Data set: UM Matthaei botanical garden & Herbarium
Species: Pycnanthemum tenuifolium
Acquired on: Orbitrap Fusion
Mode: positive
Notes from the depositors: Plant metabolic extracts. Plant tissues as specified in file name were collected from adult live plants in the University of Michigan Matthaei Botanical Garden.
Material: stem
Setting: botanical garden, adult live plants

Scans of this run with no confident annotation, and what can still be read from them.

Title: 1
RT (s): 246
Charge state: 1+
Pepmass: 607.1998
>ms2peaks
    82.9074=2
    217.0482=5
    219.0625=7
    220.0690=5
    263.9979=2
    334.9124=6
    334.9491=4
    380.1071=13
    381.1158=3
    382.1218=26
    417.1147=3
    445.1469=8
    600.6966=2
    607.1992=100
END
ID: C27H36NaO14+; most likely C27H36O14 as [M+Na]+. No structure assigned. A better scan would help confirm this. Estimated probability 0.92.
Peaks:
  m/z 217.0482 C10H10NaO4+
  m/z 219.0625 C10H12NaO4+
  m/z 334.9491 C7H4NaO14+
  m/z 380.1071 C16H21NaO9+•
  m/z 381.1158 C16H22NaO9+
  m/z 417.1147 C19H22NaO9+
  m/z 445.1469 C21H26NaO9+
  m/z 607.1992 C27H36NaO14+ precursor

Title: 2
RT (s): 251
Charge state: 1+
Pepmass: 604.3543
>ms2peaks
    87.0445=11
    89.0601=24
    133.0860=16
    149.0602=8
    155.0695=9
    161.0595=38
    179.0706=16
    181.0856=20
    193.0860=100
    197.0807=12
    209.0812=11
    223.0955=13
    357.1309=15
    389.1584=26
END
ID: By mass alone: 89.0601 C4H9O2+, 87.0445 C4H7O2+. No formula scored well. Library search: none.

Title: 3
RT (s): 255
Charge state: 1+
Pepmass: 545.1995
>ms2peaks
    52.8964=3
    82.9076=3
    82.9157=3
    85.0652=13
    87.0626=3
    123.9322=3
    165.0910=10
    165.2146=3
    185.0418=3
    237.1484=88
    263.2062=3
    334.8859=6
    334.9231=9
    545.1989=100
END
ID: Ion formula probably C26H34NaO11+. A better scan would help confirm this. Estimated probability 0.80.
Peaks:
  m/z 85.0652 C5H9O+
  m/z 165.0910 C10H13O2+
  m/z 237.1484 C14H21O3+
  m/z 545.1989 C26H34NaO11+ precursor

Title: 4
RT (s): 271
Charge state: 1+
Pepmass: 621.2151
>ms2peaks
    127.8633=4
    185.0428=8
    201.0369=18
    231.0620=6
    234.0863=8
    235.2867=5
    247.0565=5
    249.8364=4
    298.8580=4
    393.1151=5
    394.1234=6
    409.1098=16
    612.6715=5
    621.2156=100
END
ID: Ion formula probably C28H38NaO14+. Estimated probability 0.84.
Peaks:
  m/z 185.0428 C6H10NaO5+
  m/z 201.0369 C6H10NaO6+
  m/z 231.0620 C11H12NaO4+
  m/z 234.0863 C11H15NaO4+•
  m/z 393.1151 C17H22NaO9+
  m/z 394.1234 C17H23NaO9+•
  m/z 409.1098 C17H22NaO10+
  m/z 621.2156 C28H38NaO14+ precursor

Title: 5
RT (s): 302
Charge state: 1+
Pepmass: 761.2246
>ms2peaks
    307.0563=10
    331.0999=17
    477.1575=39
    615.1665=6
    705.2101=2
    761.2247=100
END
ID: Tentatively COc1cc(O)c2c(=O)cc(-c3ccc(OC4OC(COC5OC(C)C(O)C(O)C5O)C(O)C(O)C4OC4OC(C)C(O)C(O)C4O)cc3)oc2c1 or a related isomer (C34H42O18, [M+Na]+). Estimated probability 0.52.
Peaks:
  m/z 331.0999 C12H20NaO9+
  m/z 477.1575 C18H30NaO13+
  m/z 615.1665 C28H32NaO14+
  m/z 761.2247 C34H42NaO18+ precursor
Structure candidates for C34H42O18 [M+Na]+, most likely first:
  0.07 COc1ccc(-c2cc(=O)c3c(O)cc(OC4OC(COC5OC(C)C(O)C(O)C5O)C(O)C(O)C4OC4OC(C)C(O)C(O)C4O)cc3o2)cc1
  0.05 CC1OC(OCC2OC(OC3=C(c4ccc(O)cc4)Cc4cc(O)cc(O)c4C3=O)C(OC3OC(C)C(O)C(O)C3O)C(O)C2O)C(O)C(O)C1O
  0.05 COc1c(OC2OC(COC3OC(C)C(OC4OC(C)C(O)C(O)C4O)C(O)C3O)C(O)C(O)C2O)ccc2c(=O)c(O)c(-c3ccccc3)oc12
  0.05 COc1cc(O)c2c(=O)cc(-c3ccc(OC4OC(COC5OC(C)C(O)C(O)C5O)C(O)C(O)C4OC4OC(C)C(O)C(O)C4O)cc3)oc2c1
  0.78 something else

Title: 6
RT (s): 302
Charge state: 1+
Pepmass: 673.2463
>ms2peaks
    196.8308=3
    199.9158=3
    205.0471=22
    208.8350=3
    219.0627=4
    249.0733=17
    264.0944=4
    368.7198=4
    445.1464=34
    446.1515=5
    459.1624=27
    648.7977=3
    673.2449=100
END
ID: Ion formula probably C32H42NaO14+. Estimated probability 0.82.
Peaks:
  m/z 205.0471 C9H10NaO4+
  m/z 219.0627 C10H12NaO4+
  m/z 249.0733 C11H14NaO5+
  m/z 264.0944 C21H12+•
  m/z 445.1464 C21H26NaO9+
  m/z 459.1624 C22H28NaO9+
  m/z 673.2449 C32H42NaO14+ precursor

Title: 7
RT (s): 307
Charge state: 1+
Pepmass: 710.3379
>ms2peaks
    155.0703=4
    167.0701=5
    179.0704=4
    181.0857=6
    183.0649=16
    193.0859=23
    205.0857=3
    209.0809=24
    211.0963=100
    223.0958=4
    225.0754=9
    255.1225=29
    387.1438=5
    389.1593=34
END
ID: Candidate ion formulas, none certain: C35H52NO14+ (95% of fragment height). Top candidate: [M+NH4]+ of C35H48O14. Assuming C35H52NO14+: peaks explained: 389.1593 C21H25O7+, 387.1438 C21H23O7+, 255.1225 C13H19O5+, 225.0754 C11H13O5+, 211.0963 C11H15O4+, 209.0809 C11H13O4+, 193.0859 C11H13O3+, 183.0649 C9H11O4+, 181.0857 C10H13O3+, 179.0704 C10H11O3+, 167.0701 C9H11O3+, 155.0703 C8H11O3+. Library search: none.

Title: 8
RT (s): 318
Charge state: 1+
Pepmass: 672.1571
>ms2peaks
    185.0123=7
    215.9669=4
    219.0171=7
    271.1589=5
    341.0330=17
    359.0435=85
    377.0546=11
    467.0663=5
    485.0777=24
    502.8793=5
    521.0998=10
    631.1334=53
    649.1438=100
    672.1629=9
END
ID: Ion formula probably C31H30NO16+. Another ion of the same compound would help confirm this.

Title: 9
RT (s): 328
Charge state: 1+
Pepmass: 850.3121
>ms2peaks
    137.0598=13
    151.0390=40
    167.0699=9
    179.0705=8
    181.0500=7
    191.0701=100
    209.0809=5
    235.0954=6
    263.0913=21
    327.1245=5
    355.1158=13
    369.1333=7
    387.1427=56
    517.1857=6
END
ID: C40H52NO19+; most likely C40H48O19 as [M+NH4]+. No structure assigned. A better scan would help confirm this. Estimated probability 0.75.
Peaks:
  m/z 137.0598 C8H9O2+
  m/z 151.0390 C8H7O3+
  m/z 167.0699 C9H11O3+
  m/z 179.0705 C10H11O3+
  m/z 181.0500 C9H9O4+
  m/z 191.0701 C11H11O3+
  m/z 209.0809 C11H13O4+
  m/z 263.0913 C14H15O5+
  m/z 327.1245 C19H19O5+
  m/z 369.1333 C21H21O6+
  m/z 387.1427 C21H23O7+
  m/z 517.1857 C30H29O8+

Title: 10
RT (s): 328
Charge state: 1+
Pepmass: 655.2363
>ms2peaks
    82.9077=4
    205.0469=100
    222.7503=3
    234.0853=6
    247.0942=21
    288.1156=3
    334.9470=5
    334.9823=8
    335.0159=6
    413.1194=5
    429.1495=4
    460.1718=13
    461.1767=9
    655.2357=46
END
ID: Ion formula probably C32H40NaO13+. Estimated probability 0.77.
Peaks:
  m/z 205.0469 C9H10NaO4+
  m/z 247.0942 C12H16NaO4+
  m/z 413.1194 C20H22NaO8+
  m/z 461.1767 C22H30NaO9+
  m/z 655.2357 C32H40NaO13+ precursor

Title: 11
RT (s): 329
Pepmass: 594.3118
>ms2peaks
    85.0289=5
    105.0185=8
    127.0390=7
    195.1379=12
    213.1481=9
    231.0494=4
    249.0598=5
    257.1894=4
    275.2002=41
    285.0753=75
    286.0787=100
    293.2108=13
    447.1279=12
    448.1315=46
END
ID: C27H48NO13+; most likely C27H44O13 as [M+NH4]+. No structure assigned. A better scan would help confirm this. Estimated probability 0.84.
Peaks:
  m/z 85.0289 C4H5O2+
  m/z 105.0185 C3H5O4+
  m/z 127.0390 C6H7O3+
  m/z 195.1379 C12H19O2+
  m/z 213.1481 C12H21O3+
  m/z 231.0494 C9H11O7+
  m/z 249.0598 C9H13O8+
  m/z 275.2002 C18H27O2+
  m/z 285.0753 C16H13O5+
  m/z 293.2108 C18H29O3+

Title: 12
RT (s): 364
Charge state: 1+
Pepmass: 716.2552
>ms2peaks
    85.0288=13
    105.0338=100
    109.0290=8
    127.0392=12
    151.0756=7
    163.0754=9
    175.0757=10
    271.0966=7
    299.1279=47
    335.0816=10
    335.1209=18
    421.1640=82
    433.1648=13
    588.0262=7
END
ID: Ion formula probably C36H38N5O11+. Another ion of the same compound would help confirm this. Estimated probability 0.53.
Peaks:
  m/z 85.0288 C4H5O2+
  m/z 105.0338 C7H5O+
  m/z 109.0290 C6H5O2+
  m/z 127.0392 C6H7O3+
  m/z 151.0756 C9H11O2+
  m/z 163.0754 C10H11O2+
  m/z 175.0757 C11H11O2+
  m/z 271.0966 C16H15O4+
  m/z 335.1209 C11H19N4O8+
  m/z 421.1640 C25H25O6+

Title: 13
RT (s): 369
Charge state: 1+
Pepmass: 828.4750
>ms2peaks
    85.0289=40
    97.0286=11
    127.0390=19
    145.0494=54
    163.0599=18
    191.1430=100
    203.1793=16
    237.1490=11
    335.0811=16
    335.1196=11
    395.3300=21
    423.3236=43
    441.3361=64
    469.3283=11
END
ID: Tentatively Dianoside A, CC1(C)CCC2(C(=O)OC3OC(CO)C(O)C(O)C3O)CCC3(C)C(=CCC4C5(C)CCC(OC6OC(CO)C(O)C(O)C6O)C(C)(C(=O)O)C5CCC43C)C2C1 or a related isomer (C42H66O15, [M+NH4]+). Estimated probability 0.52.
Peaks:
  m/z 85.0289 C4H5O2+
  m/z 97.0286 C5H5O2+
  m/z 127.0390 C6H7O3+
  m/z 145.0494 C6H9O4+
  m/z 163.0599 C6H11O5+
  m/z 191.1430 C13H19O+
  m/z 203.1793 C15H23+
  m/z 237.1490 C14H21O3+
  m/z 335.0811 C9H19O13+
  m/z 335.1196 C10H23O12+
  m/z 395.3300 C28H43O+
  m/z 441.3361 C29H45O3+

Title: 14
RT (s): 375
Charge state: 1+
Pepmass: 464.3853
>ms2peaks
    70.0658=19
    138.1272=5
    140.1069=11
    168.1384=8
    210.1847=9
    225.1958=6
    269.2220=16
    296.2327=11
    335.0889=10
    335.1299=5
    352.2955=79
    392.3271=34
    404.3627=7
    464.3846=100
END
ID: By mass alone: 138.1272 C9H16N+, 70.0658 C4H8N+. Candidate ion formulas, none certain: C27H50N3O3+ (82% of fragment height). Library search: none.
